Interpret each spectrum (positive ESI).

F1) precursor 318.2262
++++, above 50% of base peak at m/z 171.101 [C9H15O3+]	199.096	255.158 [C14H23O4+ (C2H9NO lost)].
+++, 20-50% at m/z 139.075 [C8H11O2+]	227.164 [C13H23O3+ (C3H9NO2 lost)].
++, 5-20% at m/z 83.085 [C6H11+]	95.085 [C7H11+]	97.065 [C6H9O+]	99.044 [C5H7O2+]	109.101 [C8H13+]	123.116 [C9H15+]	153.091 [C9H13O2+]	181.120	183.102	191.107	194.875	195.138	301.191.
Annotation?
Tentative composition C16H32NO5+. This ion alone may not settle the call. Estimated probability 0.67. RT 3.8 min.

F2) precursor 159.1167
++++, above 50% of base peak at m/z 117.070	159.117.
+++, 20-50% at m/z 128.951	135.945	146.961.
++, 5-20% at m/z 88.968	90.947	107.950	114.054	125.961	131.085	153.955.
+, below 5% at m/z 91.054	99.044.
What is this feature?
Tentative composition C12H15+. This spectrum alone may not be enough to confirm it. RT 3.0 min.

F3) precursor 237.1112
++++, above 50% of base peak at m/z 89.071	107.049 [C7H7O+]	181.097	209.117 [C12H17O3+ (CO lost)].
+++, 20-50% at m/z 153.054 [C8H9O3+ (C5H8O lost)].
++, 5-20% at m/z 95.085 [C7H11+]	107.085 [C8H11+]	109.101 [C8H13+]	111.044 [C6H7O2+]	121.101 [C9H13+]	161.132	163.111 [C11H15O+ (C2H2O3 lost)]	177.163	181.120	191.106 [C12H15O2+ (CH2O2 lost)]	201.163	219.174	237.110 [C13H17O4+ precursor].
What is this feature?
C13H17O4+; most likely C13H16O4 as [M+H]+. No structure assigned. Estimated probability 0.88. RT 4.2 min.

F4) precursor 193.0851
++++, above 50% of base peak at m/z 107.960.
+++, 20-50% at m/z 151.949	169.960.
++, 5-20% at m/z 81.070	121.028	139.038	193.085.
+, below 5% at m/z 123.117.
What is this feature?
The ion is C11H13O3+. This scan alone may not settle the call. Much of the strong signal is not assigned to this ion. RT 6.3 min.

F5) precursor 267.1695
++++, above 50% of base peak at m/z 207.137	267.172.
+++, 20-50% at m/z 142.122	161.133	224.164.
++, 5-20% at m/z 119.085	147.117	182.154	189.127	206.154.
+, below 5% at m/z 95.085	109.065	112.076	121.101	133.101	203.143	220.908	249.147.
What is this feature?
Precursor loses HNCO to 224.164. Ranked ion formulas (unconfirmed): C14H23N2O3+ (score 0.69, explains 93%). If C14H23N2O3+: peaks explained: 224.164 C13H22NO2+, 207.137 C13H19O2+, 206.154 C13H20NO+, 189.127 C13H17O+, 182.154 C11H20NO+, 161.133 C12H17+, 147.117 C11H15+, 142.122 C8H16NO+, 133.101 C10H13+, 121.101 C9H13+, 119.085 C9H11+, 112.076 C6H10NO+, 109.065 C7H9O+, 95.085 C7H11+. RT 2.5 min.

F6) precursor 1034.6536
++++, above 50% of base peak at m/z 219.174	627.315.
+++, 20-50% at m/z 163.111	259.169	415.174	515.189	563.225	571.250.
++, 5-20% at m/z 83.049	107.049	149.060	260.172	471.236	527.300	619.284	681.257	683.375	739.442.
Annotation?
Small ions: 163.111 C11H15O+, 107.049 C7H7O+, 83.049 C5H7O+. RT 7.4 min.

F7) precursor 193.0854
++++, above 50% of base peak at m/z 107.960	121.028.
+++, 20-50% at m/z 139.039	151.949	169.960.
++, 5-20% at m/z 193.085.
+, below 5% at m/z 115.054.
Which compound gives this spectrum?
The ion is C11H13O3+. This scan alone may not settle the call. Much of the strong signal is not assigned to this ion. RT 5.9 min.

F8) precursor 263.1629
++++, above 50% of base peak at m/z 263.164 [C16H23O3+ precursor].
+++, 20-50% at m/z 207.101 [C12H15O3+ (C4H8 lost)].
++, 5-20% at m/z 147.080 [C10H11O+].
+, below 5% at m/z 81.070 [C6H9+]	93.070 [C7H9+]	95.085 [C7H11+]	105.069 [C8H9+]	109.101 [C8H13+]	119.085 [C9H11+]	123.080 [C8H11O+]	123.117 [C9H15+]	135.117 [C10H15+]	165.090 [C10H13O2+ (C6H10O lost)]	171.116	189.073	189.091 [C12H13O2+ (C4H10O lost)]	203.143 [C14H19O+ (C2H4O2 lost)]	229.122 [C15H17O2+ (CH6O lost)].
Which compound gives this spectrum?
C16H23O3+; most likely C16H22O3 as [M+H]+. No structure assigned. Estimated probability 0.78. RT 4.3 min.

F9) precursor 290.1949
++++, above 50% of base peak at m/z 171.101 [C9H15O3+]	199.096	255.158 [C14H23O4+ (H2O + NH3 lost)].
+++, 20-50% at m/z 139.075 [C8H11O2+]	195.137 [C12H19O2+ (C2H9NO3 lost)]	227.164 [C13H23O3+ (CH5NO2 lost)].
++, 5-20% at m/z 83.085 [C6H11+]	111.080 [C7H11O+]	115.039 [C5H7O3+]	143.106 [C8H15O2+]	153.091 [C9H13O2+].
+, below 5% at m/z 93.070	125.096	167.070.
Best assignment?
C14H28NO5+; most likely C14H24O5 as [M+NH4]+. No structure assigned. Estimated probability 0.97. RT 3.8 min.

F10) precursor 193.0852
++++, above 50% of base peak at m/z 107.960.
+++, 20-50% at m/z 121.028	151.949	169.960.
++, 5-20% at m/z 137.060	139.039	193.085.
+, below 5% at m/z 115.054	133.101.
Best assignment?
The ion is C11H13O3+. This scan alone may not settle the call. Much of the strong signal is not assigned to this ion. RT 5.2 min.

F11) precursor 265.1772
++++, above 50% of base peak at m/z 205.122 [C13H17O2+ (C3H8O lost)]	247.169 [C16H23O2+ (H2O lost)]	265.179 [C16H25O3+ precursor].
+++, 20-50% at m/z 191.106 [C12H15O2+ (C4H10O lost)]	193.122 [C12H17O2+ (C4H8O lost)].
++, 5-20% at m/z 81.070 [C6H9+]	93.070 [C7H9+]	95.085 [C7H11+]	107.085 [C8H11+]	109.101 [C8H13+]	121.101 [C9H13+]	149.096 [C10H13O+]	219.139	229.195	247.206.
+, below 5% at m/z 83.086 [C6H11+]	123.117 [C9H15+]	135.117 [C10H15+].
What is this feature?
C16H25O3+; most likely C16H24O3 as [M+H]+. No structure assigned. Estimated probability 0.71. RT 4.6 min.

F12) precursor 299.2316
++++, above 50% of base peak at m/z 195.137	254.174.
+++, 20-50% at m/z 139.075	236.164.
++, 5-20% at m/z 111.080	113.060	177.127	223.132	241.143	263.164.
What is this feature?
Precursor loses C2H7N to 254.174. Small ions: 113.060 C6H9O2+, 111.080 C7H11O+. Ranked ion formulas (unconfirmed): C16H31N2O3+ (score 0.41, explains 79%). RT 2.9 min.

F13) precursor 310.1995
++++, above 50% of base peak at m/z 209.117 [C12H17O3+]	293.174 [C17H25O4+ (NH3 lost)].
+++, 20-50% at m/z 237.112 [C13H17O4+ (C4H11N lost)]	250.106	292.117.
++, 5-20% at m/z 135.117 [C10H15+]	163.112 [C11H15O+]	191.106 [C12H15O2+]	193.122 [C12H17O2+]	214.086	232.096	247.169 [C16H23O2+ (CH5NO2 lost)]	249.186	264.122	275.200	293.207	310.204 [C17H28NO4+ precursor].
+, below 5% at m/z 147.116 [C11H15+].
What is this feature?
C17H28NO4+; most likely C17H24O4 as [M+NH4]+. No structure assigned. Estimated probability 0.70. RT 4.7 min.

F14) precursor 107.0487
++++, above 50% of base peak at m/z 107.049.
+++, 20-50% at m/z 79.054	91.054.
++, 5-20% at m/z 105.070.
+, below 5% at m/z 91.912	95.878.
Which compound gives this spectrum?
The ion is C7H7O+. RT 4.3 min.

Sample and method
Species: Homo sapiens
Acquired on: Q Exactive
Run details: extract: methanol-water (1:1); clinical group: no disease reported; material: tooth powder; method: C18 reverse phase, ESI positive, Q Exactive
Title: phase2 1000 teeth
Tags: Teeth, Stains
Accession: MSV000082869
